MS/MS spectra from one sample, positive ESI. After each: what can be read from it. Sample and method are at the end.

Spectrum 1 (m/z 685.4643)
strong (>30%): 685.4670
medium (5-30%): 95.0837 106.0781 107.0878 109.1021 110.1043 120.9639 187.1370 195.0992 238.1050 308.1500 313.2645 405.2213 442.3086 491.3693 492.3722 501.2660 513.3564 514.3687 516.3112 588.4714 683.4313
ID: By mass alone: 109.1021 C8H13+. No formula scored well. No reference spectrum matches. RT = 523 s

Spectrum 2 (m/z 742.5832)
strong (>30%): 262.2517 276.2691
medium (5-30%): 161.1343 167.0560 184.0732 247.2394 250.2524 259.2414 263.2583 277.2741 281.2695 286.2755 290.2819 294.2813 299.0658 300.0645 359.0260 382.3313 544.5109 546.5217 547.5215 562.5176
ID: Probably HexCer 36:2;O3, C42H79NO9, as [M+H]+. Confidence 0.90. RT = 542 s.
Peaks:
167.0560 = C5H11O6+
250.2524 = C17H32N+
259.2414 = C19H31+
276.2691 = C19H34N+
286.2755 = C17H36NO2+
294.2813 = C19H36NO+
382.3313 = C23H44NO3+
544.5109 = C36H66NO2+
562.5176 = C36H68NO3+

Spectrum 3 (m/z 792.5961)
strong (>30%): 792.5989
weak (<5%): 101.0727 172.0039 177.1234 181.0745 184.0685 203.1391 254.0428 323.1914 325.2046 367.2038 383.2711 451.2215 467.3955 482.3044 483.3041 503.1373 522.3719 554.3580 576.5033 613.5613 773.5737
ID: Ion formula C44H83NNaO9+; adduct and structure open. This ion alone may not settle the call. RT = 572 s

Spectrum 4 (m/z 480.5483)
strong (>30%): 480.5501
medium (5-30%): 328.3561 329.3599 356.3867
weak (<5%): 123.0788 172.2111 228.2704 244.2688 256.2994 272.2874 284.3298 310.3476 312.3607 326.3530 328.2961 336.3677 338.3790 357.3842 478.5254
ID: Ion formula probably C33H70N+. A better scan would help confirm this. RT = 728 s

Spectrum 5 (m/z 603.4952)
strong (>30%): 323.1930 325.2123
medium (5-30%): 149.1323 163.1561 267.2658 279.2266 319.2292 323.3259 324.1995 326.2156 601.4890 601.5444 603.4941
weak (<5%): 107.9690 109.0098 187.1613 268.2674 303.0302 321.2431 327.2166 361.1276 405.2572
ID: By mass alone: 163.1561 C6H19N4O+, 149.1323 C11H17+. No formula scored well. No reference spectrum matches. RT = 570 s

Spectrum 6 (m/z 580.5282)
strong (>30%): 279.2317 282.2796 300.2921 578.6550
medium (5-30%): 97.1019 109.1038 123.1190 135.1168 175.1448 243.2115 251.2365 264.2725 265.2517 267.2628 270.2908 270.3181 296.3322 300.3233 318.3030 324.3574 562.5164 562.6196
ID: Ion formula C36H70NO4+; adduct and structure open. RT = 550 s

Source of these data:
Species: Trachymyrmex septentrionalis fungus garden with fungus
Mass spectrometer: maXis
Material: fungus garden
Method: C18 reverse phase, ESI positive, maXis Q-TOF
Extract: dichloromethane-methanol 2:1
Strain: JKS1884
Title: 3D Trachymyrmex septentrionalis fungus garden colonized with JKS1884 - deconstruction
